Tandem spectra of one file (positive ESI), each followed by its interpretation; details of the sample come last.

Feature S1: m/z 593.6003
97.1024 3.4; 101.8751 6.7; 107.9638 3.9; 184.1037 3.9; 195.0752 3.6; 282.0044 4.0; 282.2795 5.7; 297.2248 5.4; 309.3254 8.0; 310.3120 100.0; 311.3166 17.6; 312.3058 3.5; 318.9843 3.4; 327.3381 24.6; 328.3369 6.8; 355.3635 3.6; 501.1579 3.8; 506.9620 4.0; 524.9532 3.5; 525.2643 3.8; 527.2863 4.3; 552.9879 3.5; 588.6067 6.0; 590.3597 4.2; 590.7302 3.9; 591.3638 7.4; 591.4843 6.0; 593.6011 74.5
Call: Tentatively CCCCCCCCCCCCCCCCCC(=O)NCCNC(=O)CCCCCCCCCCCCCCCCC or a related isomer (C38H76N2O2, [M+H]+). A better scan would help confirm this. Confidence 0.62. Elutes at 10.9 min.
Peak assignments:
282.2795 C18H36NO+
309.3254 C20H41N2+
310.3120 C20H40NO+
327.3381 C20H43N2O+
593.6011 C38H77N2O2+ precursor
Chance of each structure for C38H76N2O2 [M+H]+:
0.62 CCCCCCCCCCCCCCCCCC(=O)NCCNC(=O)CCCCCCCCCCCCCCCCC
0.07 CC(C)CCCCCCCCCCCCCCC(=O)NCCNC(=O)CCCCCCCCCCCCCCC(C)C
0.31 other

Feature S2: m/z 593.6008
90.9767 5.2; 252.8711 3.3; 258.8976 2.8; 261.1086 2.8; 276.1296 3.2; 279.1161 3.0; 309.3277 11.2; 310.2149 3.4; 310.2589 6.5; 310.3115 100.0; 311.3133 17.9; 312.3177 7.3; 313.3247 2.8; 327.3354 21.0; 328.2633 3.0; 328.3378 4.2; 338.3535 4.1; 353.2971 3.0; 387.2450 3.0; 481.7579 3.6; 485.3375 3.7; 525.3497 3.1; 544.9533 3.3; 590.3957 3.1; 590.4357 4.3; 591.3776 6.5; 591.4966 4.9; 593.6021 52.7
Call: Ranked ion formulas (unconfirmed): C38H77N2O2+ (40% of fragment height). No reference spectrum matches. Elutes at 10.9 min.

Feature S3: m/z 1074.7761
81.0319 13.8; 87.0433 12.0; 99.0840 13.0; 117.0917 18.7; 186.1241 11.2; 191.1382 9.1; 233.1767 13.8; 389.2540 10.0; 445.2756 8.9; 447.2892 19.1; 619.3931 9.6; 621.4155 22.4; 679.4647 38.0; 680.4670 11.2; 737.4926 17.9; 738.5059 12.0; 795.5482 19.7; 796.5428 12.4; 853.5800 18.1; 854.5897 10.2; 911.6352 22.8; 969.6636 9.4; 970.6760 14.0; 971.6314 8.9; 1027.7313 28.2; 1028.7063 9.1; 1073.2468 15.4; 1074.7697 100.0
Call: Small ions: 117.0917 C6H13O2+, 87.0433 C4H7O2+. No confident formula. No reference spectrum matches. Elutes at 10.9 min.

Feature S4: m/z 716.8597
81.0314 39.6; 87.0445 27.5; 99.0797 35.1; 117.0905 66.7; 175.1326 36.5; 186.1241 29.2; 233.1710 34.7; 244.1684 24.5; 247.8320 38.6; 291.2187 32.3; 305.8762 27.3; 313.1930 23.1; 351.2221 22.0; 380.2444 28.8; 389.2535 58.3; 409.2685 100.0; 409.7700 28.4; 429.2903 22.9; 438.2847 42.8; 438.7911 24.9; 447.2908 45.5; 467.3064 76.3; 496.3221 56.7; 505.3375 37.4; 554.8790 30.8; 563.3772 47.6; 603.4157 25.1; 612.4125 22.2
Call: Small ions: 87.0445 C4H7O2+. No confident formula. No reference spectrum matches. Elutes at 10.9 min.

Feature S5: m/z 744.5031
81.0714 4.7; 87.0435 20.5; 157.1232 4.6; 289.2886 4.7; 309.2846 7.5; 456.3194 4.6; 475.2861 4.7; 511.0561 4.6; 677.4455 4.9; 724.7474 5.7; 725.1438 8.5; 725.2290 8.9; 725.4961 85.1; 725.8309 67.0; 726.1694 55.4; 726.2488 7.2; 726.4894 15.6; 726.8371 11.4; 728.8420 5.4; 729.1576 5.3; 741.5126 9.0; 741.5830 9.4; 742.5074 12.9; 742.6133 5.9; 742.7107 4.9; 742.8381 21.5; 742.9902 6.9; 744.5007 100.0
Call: Neutral losses: H2O to 726.4894. Small ions: 87.0435 C4H7O2+. No confident formula. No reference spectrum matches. Elutes at 10.9 min.

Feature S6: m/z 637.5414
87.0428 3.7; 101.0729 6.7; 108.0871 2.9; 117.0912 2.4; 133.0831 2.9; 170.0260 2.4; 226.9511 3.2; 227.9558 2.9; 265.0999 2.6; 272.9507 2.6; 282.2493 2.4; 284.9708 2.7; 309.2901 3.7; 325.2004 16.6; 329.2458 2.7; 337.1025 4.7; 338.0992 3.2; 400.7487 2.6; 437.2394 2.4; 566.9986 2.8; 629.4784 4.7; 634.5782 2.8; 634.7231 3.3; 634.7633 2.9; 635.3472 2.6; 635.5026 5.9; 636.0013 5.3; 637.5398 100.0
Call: Reads as inorganic or metal-containing ion. A better scan would help confirm this. Confidence 0.67. Elutes at 10.9 min.

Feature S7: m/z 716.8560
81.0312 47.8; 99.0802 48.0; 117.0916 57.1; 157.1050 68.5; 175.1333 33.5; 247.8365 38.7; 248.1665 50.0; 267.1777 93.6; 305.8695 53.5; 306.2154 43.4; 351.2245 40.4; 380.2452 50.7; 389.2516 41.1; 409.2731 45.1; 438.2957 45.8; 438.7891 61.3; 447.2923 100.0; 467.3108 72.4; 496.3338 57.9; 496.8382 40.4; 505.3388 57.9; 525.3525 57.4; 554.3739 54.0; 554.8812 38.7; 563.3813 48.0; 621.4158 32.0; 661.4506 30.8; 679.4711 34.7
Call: Small ions: 117.0916 C6H13O2+. No confident formula. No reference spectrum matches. Elutes at 10.9 min.

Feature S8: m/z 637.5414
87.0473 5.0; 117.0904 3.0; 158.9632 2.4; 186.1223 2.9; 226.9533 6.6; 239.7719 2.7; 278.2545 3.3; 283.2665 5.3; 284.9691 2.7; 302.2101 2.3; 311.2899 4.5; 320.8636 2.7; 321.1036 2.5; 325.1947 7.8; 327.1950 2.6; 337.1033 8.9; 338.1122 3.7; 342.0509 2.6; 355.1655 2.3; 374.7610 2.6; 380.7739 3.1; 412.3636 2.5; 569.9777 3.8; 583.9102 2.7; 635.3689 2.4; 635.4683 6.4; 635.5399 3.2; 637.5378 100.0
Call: Reads as inorganic or metal-containing ion. A better scan would help confirm this. Confidence 0.73. Elutes at 10.9 min.

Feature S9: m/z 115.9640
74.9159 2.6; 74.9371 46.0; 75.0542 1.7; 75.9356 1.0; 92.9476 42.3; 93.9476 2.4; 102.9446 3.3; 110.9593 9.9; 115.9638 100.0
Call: Reads as inorganic or metal-containing ion. Confidence 0.80. Elutes at 11.1 min.

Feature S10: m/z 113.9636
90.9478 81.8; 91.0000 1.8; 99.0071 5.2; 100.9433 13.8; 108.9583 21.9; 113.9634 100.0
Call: Reads as inorganic or metal-containing ion. Confidence 0.80. Elutes at 11.1 min.

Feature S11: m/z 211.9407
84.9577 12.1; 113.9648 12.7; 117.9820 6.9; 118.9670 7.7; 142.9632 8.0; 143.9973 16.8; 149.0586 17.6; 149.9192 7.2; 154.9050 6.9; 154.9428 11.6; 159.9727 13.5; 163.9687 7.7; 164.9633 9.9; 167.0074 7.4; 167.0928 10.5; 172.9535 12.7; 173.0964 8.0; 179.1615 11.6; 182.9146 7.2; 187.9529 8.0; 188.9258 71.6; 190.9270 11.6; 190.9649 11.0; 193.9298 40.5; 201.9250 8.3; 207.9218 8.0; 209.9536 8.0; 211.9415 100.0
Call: Reads as inorganic or metal-containing ion. Confidence 0.65. Elutes at 11.1 min.

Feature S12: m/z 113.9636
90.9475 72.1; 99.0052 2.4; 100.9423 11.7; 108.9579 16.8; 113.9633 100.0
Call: Reads as inorganic or metal-containing ion. Confidence 0.80. Elutes at 11.1 min.

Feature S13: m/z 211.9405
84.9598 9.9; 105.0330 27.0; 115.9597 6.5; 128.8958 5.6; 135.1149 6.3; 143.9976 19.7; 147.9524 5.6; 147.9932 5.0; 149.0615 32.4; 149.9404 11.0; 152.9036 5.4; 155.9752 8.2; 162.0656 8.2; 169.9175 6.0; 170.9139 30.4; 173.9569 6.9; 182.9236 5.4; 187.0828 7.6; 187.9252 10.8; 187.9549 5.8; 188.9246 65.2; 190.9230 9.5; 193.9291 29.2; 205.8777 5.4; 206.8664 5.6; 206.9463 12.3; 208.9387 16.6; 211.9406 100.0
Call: Reads as inorganic or metal-containing ion. Confidence 0.65. Elutes at 11.1 min.

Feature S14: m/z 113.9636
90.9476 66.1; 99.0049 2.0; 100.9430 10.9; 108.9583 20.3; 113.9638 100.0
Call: Reads as inorganic or metal-containing ion. Confidence 0.80. Elutes at 11.1 min.

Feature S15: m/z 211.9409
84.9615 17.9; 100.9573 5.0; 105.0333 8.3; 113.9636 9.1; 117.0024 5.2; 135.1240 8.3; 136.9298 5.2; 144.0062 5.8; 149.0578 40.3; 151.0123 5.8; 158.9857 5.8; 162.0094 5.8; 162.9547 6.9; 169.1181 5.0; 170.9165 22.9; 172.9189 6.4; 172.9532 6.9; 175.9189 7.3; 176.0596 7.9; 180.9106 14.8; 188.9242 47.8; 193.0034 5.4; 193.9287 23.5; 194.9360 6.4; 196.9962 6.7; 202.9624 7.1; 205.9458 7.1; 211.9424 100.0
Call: Reads as inorganic or metal-containing ion. Confidence 0.65. Elutes at 11.1 min.

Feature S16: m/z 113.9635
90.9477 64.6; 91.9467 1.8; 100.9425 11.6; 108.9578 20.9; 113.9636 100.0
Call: Probably not a sample metabolite as such: iron adduct ion, FeC2H4NO+. Confidence 0.96. Elutes at 11.2 min.

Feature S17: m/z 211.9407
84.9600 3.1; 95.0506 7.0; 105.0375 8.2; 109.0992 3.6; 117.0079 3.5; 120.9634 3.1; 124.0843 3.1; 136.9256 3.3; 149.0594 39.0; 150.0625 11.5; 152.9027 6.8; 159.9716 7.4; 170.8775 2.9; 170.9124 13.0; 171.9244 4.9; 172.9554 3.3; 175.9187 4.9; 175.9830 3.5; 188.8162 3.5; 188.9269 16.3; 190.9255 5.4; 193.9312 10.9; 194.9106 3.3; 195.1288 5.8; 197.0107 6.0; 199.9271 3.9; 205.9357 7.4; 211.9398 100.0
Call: Reads as inorganic or metal-containing ion. Confidence 0.65. Elutes at 11.2 min.

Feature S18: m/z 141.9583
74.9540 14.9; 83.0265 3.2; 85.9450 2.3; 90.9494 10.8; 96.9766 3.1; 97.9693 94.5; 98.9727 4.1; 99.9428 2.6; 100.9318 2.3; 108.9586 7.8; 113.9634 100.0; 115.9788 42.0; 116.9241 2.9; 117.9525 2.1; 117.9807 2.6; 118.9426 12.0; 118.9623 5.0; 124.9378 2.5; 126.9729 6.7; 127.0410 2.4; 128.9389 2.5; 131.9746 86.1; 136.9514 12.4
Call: Reads as inorganic or metal-containing ion. Confidence 0.80. Elutes at 11.2 min.

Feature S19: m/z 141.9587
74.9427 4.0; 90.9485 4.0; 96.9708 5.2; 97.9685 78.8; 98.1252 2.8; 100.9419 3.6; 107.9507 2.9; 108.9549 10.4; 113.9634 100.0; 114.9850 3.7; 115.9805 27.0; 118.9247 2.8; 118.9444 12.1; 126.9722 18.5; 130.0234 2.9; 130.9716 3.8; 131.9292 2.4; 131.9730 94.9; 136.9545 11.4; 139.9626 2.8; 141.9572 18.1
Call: Reads as inorganic or metal-containing ion. Confidence 0.80. Elutes at 11.2 min.

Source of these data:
Organism: Homo sapiens
Acquired on: maXis
Sample: material: feces
Project: Danone fermentation study
Tags: fecal, fermentation, fermented foods
